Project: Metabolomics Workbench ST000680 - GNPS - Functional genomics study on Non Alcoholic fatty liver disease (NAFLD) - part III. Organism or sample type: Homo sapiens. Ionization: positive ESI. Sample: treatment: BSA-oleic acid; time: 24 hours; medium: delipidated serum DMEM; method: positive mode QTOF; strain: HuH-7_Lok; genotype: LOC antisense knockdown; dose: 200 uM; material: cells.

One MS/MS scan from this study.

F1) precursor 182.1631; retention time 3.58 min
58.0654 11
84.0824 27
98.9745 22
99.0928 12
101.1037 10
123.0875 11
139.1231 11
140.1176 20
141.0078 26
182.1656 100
Low-mass fragments fit 140.1176 C7H14N3+, 58.0654 C3H8N+. Formula: undetermined. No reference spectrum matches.
